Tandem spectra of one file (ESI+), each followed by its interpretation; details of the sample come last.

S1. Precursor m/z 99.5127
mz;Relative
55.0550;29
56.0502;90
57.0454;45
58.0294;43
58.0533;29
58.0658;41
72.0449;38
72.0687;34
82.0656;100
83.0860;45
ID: No confident match or formula. tR 9.4 min.

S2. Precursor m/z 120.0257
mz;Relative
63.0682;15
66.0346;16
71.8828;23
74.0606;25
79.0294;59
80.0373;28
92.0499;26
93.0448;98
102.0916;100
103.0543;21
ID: No confident match or formula. tR 9.5 min.

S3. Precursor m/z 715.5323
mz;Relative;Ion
238.1484;3;
279.1674;9;
376.2813;18;
443.3600;11;
459.3574;5;
489.3654;63;
572.4391;12;C32H59N3NaO4+
602.4507;34;C33H61N3NaO5+
715.5325;100;C39H72N4NaO6+ precursor
ID: Ion formula probably C39H72N4NaO6+. Confidence 0.69. tR 9.2 min.

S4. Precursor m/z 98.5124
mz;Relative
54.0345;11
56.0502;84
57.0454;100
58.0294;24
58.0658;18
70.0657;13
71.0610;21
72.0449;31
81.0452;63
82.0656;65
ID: No confident match or formula. tR 9.4 min.

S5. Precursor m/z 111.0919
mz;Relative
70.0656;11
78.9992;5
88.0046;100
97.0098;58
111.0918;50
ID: The ion is C6H11N2+. This scan alone may not settle the call. Much of the strong signal is not assigned to this ion. tR 9.1 min.

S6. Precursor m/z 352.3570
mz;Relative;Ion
55.0550;33;C4H7+
57.0706;47;C4H9+
69.0704;59;C5H9+
71.0861;21;C5H11+
81.0703;27;C6H9+
83.0860;32;C6H11+
95.0859;28;C7H11+
97.1016;36;C7H13+
335.3290;40;
352.3566;100;C23H46NO+ precursor
ID: Likely formula C23H45NO ([M+H]+, ion C23H46NO+). Likely class: Fatty Acyls. Confidence 0.93. tR 9.4 min.

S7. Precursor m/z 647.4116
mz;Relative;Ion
57.0705;14;C4H9+
71.0859;10;C5H11+
107.0856;7;C8H11+
175.1118;8;C12H15O+
189.1266;8;
217.1220;10;C14H17O2+
235.1323;27;C14H19O3+
263.1270;16;
281.1377;11;
647.4116;100;C35H60NaO9+ precursor
ID: Ion formula probably C35H60NaO9+. This scan alone may not settle the call. Confidence 0.74. tR 9.2 min.

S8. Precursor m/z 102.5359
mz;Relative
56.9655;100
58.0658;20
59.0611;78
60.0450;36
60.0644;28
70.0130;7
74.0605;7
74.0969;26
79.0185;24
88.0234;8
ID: No confident match or formula. tR 9.0 min.

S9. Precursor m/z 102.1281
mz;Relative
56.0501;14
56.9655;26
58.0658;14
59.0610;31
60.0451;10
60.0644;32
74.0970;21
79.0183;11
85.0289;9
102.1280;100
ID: Ion formula probably C6H16N+. tR 9.3 min.

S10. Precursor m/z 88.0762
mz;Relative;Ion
58.0658;4;C3H8N+ (CH2O lost)
60.0451;2;C2H6NO+ (C2H4 lost)
70.0657;40;C4H8N+ (H2O lost)
71.0495;2;C4H7O+ (NH3 lost)
88.0760;100;C4H10NO+ precursor
ID: Likely formula C4H9NO ([M+H]+, ion C4H10NO+). Confidence 0.80. tR 9.1 min.
Candidates for C4H9NO [M+H]+, with the chance of each: 0.06 2-methylazetidin-2-ol, CC1(O)CCN1; 0.05 3-aminobut-3-en-2-ol, C=C(N)C(C)O; 0.03 1-imino-2-methylpropan-2-ol, CC(C)(O)C=N; 0.86 something else

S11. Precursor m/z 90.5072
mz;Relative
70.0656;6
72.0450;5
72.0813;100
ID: Unknown. tR 9.3 min.

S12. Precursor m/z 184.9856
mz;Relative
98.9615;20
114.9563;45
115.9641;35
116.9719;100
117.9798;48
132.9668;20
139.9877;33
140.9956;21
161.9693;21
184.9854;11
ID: Likely inorganic or metal-containing ion. Confidence 0.80. tR 9.2 min.

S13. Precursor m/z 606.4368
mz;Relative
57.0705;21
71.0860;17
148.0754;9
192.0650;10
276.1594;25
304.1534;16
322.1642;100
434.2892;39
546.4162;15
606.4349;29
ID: Neutral losses: C2H4O2 to 546.4162. Formula candidates: C35H60NO7+ 0.85. Assuming C35H60NO7+: assigned ions: 546.4162 C33H56NO5+, 434.2892 C25H40NO5+, 322.1642 C17H24NO5+, 276.1594 C16H22NO3+, 192.0650 C10H10NO3+, 148.0754 C9H10NO+, 71.0860 C5H11+, 57.0705 C4H9+. tR 9.4 min.

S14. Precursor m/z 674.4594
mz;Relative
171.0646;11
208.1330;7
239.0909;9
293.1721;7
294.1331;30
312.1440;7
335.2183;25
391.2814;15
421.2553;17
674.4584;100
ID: Unassigned. tR 9.5 min.

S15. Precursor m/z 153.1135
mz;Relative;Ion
70.0656;27;C4H8N+ (C3H5N3 lost)
89.0023;65;
95.0608;19;C5H7N2+ (C2H6N2 lost)
98.0075;40;
110.0713;43;C5H8N3+ (C2H5N lost)
111.0917;22;C6H11N2+ (CH2N2 lost)
112.0180;100;
112.0871;72;C5H10N3+ (C2H3N lost)
117.9596;27;
153.1131;83;C7H13N4+ precursor
ID: The ion is C7H13N4+. Confidence 0.97. tR 9.3 min.

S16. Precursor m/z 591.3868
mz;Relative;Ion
121.0649;3;C8H9O+
137.0596;4;C8H9O2+
147.0437;3;C9H7O2+
149.0595;8;C9H9O2+
165.0544;7;C9H9O3+
175.0390;5;C10H7O3+
193.0493;14;C10H9O4+
211.0600;5;C10H11O5+
309.3252;5;
591.3857;100;C32H56NaO8+ precursor
ID: Ion formula probably C32H56NaO8+. Confidence 0.68. tR 9.4 min.

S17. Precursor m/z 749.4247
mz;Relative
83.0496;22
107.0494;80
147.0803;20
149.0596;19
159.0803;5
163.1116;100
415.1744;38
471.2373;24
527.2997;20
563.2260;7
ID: Formula candidates: C44H61O10+ 0.78. Top candidate: [M+H]+ of C44H60O10. Assuming C44H61O10+: main product ions: 563.2260 C32H35O9+, 527.2997 C31H43O7+, 471.2373 C27H35O7+, 415.1744 C23H27O7+, 163.1116 C11H15O+, 159.0803 C11H11O+, 149.0596 C9H9O2+, 147.0803 C10H11O+, 107.0494 C7H7O+, 83.0496 C5H7O+. tR 9.5 min.

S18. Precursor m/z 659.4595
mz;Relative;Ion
57.0706;13;C4H9+
139.1229;12;C8H15N2+
177.1383;7;C11H17N2+
223.1439;26;C12H19N2O2+
269.1492;20;C13H21N2O4+
333.1408;14;
334.1242;10;
381.2746;6;
599.4381;17;C34H60N2NaO5+ (C2H4O2 lost)
659.4594;100;C36H64N2NaO7+ precursor
ID: Ion formula probably C36H64N2NaO7+. Confidence 0.59. tR 9.1 min.

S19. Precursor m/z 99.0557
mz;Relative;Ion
56.0502;40;C3H6N+ (HNCO lost)
57.0454;8;C2H5N2+ (C2H2O lost)
58.0294;12;C2H4NO+ (C2H3N lost)
58.0658;13;
70.0657;3;
71.0610;5;C3H7N2+ (CO lost)
72.0449;20;C3H6NO+ (HCN lost)
81.0452;13;C4H5N2+ (H2O lost)
82.0656;45;
99.0556;100;C4H7N2O+ precursor
ID: Likely formula C4H6N2O ([M+H]+, ion C4H7N2O+). Confidence 0.87. tR 9.5 min.

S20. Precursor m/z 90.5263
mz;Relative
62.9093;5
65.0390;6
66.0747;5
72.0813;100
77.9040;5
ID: No confident match or formula. tR 9.2 min.

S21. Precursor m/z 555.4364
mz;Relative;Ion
57.0706;8;C4H9+
107.0491;17;C7H7O+
121.1012;7;C9H13+
162.1277;9;C11H16N+
163.1116;18;C11H15O+
190.1226;25;C12H16NO+
208.1328;19;C12H18NO2+
236.1279;35;C13H18NO3+
254.1382;100;C13H20NO4+
391.2805;9;C19H39N2O6+
ID: Ion formula probably C31H59N2O6+. Confidence 0.57. tR 9.1 min.

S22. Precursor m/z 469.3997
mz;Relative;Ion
57.0705;52;C4H9+
71.0861;51;C5H11+
109.1012;26;C8H13+
136.1119;98;C9H14N+
150.0913;30;C9H12NO+
164.1070;25;C10H14NO+
168.1016;25;C9H14NO2+
182.1176;34;C10H16NO2+
210.1123;100;C11H16NO3+
228.1227;97;C11H18NO4+
ID: Ion formula probably C27H53N2O4+. Confidence 0.56. tR 9.1 min.

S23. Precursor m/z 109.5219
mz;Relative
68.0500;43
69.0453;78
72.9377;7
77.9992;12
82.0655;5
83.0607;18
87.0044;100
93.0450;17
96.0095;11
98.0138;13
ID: Unknown. tR 9.2 min.

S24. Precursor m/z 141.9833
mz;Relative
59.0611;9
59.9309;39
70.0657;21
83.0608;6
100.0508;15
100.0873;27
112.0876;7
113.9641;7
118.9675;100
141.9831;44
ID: No confident match or formula. tR 9.3 min.

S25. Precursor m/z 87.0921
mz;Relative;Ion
59.0610;7;C2H7N2+ (C2H4 lost)
70.0657;51;C4H8N+ (NH3 lost)
87.0921;100;C4H11N2+ precursor
ID: Tentatively Piperazine, C1CNCCN1 (C4H10N2, [M+H]+). Confidence 0.69. tR 9.2 min.
Candidates for C4H10N2 [M+H]+, with the chance of each: 0.69 Piperazine, C1CNCCN1; 0.04 pyrrolidin-3-amine, NC1CCNC1; 0.27 something else

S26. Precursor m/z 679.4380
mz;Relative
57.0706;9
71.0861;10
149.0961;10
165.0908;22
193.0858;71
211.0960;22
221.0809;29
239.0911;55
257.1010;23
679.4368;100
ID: Low-mass fragments fit 71.0861 C5H11+, 57.0706 C4H9+. Formula candidates: C36H64NaO10+ 0.23. tR 9.5 min.

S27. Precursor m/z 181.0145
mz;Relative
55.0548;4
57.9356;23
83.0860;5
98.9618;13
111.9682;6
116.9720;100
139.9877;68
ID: Likely inorganic or metal-containing ion. Confidence 0.80. tR 9.2 min.

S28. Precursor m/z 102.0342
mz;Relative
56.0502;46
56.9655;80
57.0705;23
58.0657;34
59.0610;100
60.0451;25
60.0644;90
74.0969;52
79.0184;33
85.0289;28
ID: Unknown. tR 9.4 min.

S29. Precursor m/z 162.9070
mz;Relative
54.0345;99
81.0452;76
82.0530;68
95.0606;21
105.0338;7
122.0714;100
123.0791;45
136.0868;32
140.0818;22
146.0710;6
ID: No confident match or formula. tR 9.4 min.

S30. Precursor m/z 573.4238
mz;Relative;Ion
88.0760;7;C4H10NO+
102.0914;6;C5H12NO+
177.0881;5;
247.1049;20;C11H16N2NaO3+
248.0890;9;C11H15NNaO4+
270.2783;14;
271.2831;9;
331.2345;9;
461.2970;3;
573.4222;100;C32H58N2NaO5+ precursor
ID: Ion formula probably C32H58N2NaO5+. Another ion of the same compound would help confirm this. Confidence 0.72. tR 9.3 min.

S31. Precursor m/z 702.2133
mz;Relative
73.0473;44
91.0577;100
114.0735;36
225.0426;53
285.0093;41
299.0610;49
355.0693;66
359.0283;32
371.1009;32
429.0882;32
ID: Likely siloxane background ion. Confidence 0.95. tR 9.4 min.

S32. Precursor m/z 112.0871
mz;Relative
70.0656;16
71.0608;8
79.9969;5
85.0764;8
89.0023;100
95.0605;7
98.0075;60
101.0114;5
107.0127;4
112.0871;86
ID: Likely formula C5H9N3 ([M+H]+, ion C5H10N3+). Much of the strong signal is not assigned to this ion. tR 9.3 min.

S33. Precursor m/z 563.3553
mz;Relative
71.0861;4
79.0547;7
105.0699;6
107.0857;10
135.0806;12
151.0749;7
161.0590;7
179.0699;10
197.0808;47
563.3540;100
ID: Low-mass fragments fit 135.0806 C9H11O+, 107.0857 C8H11+, 105.0699 C8H9+, 79.0547 C6H7+, 71.0861 C5H11+. tR 9.0 min.

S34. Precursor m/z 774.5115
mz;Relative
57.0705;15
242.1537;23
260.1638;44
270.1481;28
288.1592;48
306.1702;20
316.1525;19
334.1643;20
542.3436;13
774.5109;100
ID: Low-mass fragments fit 57.0705 C4H9+. tR 9.5 min.

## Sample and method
Mass spectrometer: Q Exactive Plus
Extract: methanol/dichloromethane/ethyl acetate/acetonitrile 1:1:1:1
State: OK
Setting: city: Oklahoma City
Method: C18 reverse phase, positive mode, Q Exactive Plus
Material: backyard soil
Title: Universtiy of Oklahoma USA soils 2019
Repository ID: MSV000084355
